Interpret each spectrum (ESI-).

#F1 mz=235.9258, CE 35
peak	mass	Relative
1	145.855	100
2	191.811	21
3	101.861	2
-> Likely inorganic or metal-containing ion. A better scan would help confirm this. (p = 0.78). Observed at 375 s.

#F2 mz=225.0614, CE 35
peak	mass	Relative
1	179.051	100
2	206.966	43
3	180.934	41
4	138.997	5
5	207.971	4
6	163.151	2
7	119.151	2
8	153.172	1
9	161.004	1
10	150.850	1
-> Ion formula probably C7H13O8-. Much of the strong signal is not assigned to this ion. Observed at 330 s.

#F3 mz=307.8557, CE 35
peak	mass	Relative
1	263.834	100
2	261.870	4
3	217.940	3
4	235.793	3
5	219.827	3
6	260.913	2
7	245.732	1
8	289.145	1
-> Likely inorganic or metal-containing ion. (p = 0.65). Observed at 458 s.

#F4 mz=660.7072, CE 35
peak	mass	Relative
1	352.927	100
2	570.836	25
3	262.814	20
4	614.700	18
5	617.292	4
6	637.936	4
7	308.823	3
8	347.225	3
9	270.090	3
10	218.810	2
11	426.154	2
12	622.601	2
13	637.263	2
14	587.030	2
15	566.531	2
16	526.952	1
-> Likely inorganic or metal-containing ion. (p = 0.65). Observed at 332 s.

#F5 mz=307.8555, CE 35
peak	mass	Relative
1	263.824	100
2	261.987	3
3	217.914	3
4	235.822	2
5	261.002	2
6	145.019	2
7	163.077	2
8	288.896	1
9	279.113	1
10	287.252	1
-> Likely inorganic or metal-containing ion. A better scan would help confirm this. (p = 0.78). Observed at 403 s.

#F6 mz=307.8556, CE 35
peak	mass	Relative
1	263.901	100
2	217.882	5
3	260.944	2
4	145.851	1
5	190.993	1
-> Likely inorganic or metal-containing ion. (p = 0.65). Observed at 369 s.

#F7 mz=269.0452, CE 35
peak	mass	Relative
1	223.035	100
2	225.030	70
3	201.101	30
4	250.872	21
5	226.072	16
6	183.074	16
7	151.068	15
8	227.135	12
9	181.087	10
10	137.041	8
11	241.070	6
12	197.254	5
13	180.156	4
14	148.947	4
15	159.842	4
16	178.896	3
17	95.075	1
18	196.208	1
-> Ion formula probably C15H9O5-. Much of the strong signal is not assigned to this ion. Observed at 328 s.

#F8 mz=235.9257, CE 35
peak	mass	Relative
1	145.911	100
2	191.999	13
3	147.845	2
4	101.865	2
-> Likely inorganic or metal-containing ion. (p = 0.65). Observed at 323 s.

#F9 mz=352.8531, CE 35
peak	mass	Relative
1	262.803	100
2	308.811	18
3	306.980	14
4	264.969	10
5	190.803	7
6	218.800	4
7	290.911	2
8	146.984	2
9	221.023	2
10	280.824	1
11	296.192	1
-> Likely inorganic or metal-containing ion. (p = 0.65). Observed at 351 s.

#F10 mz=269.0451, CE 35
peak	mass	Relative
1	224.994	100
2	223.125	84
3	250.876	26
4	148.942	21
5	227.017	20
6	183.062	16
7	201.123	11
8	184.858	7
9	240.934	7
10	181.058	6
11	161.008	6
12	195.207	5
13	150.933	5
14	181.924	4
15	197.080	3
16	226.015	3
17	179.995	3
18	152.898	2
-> Ion formula probably C15H9O5-. A better scan would help confirm this. Much of the strong signal is not assigned to this ion. Observed at 410 s.

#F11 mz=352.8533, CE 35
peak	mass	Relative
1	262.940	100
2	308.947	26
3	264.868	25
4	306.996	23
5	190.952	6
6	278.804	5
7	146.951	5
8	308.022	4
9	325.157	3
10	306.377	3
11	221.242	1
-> Likely inorganic or metal-containing ion. (p = 0.65). Observed at 471 s.

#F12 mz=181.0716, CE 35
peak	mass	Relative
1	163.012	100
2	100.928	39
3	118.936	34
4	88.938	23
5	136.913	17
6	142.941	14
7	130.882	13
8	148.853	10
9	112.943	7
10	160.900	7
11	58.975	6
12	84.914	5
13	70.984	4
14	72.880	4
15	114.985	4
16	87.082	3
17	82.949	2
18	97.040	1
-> Ion formula probably C6H13O6-. Much of the strong signal is not assigned to this ion. The spectrum may be mixed. Observed at 335 s.

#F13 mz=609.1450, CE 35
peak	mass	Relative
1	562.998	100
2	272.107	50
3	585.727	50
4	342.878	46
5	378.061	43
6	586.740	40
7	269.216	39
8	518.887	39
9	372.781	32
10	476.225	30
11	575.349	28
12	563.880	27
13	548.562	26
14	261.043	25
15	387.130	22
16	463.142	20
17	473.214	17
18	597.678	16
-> Ion formula probably C27H29O16-. Much of the strong signal is not assigned to this ion. Observed at 374 s.

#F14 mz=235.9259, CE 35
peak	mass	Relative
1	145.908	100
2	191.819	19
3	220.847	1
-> Likely inorganic or metal-containing ion. A better scan would help confirm this. (p = 0.78). Observed at 435 s.

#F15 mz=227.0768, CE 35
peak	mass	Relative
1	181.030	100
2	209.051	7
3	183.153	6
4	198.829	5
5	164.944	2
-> The ion is C7H15O8-. A better scan would help confirm this. Much of the strong signal is not assigned to this ion. Observed at 333 s.

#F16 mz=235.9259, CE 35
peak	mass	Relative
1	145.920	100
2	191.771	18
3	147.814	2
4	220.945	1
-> Likely inorganic or metal-containing ion. (p = 0.65). Observed at 461 s.

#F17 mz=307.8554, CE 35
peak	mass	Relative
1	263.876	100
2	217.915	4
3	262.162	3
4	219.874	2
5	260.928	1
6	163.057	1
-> Likely inorganic or metal-containing ion. (p = 0.65). Observed at 345 s.

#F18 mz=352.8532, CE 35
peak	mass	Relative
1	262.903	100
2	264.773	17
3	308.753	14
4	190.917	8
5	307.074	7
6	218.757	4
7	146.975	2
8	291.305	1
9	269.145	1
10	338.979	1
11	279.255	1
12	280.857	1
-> Likely inorganic or metal-containing ion. (p = 0.65). Observed at 410 s.

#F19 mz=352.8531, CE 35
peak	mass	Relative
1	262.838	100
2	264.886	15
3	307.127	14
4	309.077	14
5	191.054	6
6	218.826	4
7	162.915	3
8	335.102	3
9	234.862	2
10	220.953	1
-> Likely inorganic or metal-containing ion. (p = 0.65). Observed at 432 s.

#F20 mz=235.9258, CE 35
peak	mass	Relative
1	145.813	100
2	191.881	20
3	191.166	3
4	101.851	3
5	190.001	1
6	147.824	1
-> Likely inorganic or metal-containing ion. A better scan would help confirm this. (p = 0.78) The spectrum may be mixed. Observed at 400 s.

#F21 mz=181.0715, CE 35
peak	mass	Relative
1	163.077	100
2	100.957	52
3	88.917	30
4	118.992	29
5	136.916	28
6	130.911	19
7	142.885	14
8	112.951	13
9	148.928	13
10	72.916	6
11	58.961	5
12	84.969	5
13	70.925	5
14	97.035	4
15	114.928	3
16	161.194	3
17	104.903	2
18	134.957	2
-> Ion formula probably C6H13O6-. A better scan would help confirm this. Much of the strong signal is not assigned to this ion. The spectrum may be mixed. Observed at 360 s.

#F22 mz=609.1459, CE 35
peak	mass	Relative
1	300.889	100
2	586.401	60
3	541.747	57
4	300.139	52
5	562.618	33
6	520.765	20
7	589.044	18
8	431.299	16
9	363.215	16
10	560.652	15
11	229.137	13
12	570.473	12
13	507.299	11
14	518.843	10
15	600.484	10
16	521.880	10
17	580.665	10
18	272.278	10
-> Ion formula probably C27H29O16-. Much of the strong signal is not assigned to this ion. Observed at 344 s.

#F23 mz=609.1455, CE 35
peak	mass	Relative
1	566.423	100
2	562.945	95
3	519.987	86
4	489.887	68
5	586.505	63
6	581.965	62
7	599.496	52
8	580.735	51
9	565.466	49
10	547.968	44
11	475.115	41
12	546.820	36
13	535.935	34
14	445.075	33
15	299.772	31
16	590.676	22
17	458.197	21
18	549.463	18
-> The ion is C27H29O16-. Much of the strong signal is not assigned to this ion. Observed at 435 s.

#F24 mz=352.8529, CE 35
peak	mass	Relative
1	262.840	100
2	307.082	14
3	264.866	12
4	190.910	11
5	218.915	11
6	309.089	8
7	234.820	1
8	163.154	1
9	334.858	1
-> Likely inorganic or metal-containing ion. (p = 0.65). Observed at 381 s.

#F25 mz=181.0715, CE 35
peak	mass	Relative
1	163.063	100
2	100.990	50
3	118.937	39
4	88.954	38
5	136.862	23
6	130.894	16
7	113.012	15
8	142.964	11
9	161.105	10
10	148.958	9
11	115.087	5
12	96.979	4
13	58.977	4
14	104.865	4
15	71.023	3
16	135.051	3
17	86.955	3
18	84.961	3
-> Ion formula probably C6H13O6-. Much of the strong signal is not assigned to this ion. Observed at 388 s.

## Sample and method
Listed for the study as a whole: Petroselinum crispum, blank sample
Instrument: LTQ-FT (Thermo Fisher Scientific)
This injection: treatment: cultivation shelf grown, 34S labeled; tissue: shoot; cultivar: Paramount
Title: LC-MS analysis of parsley
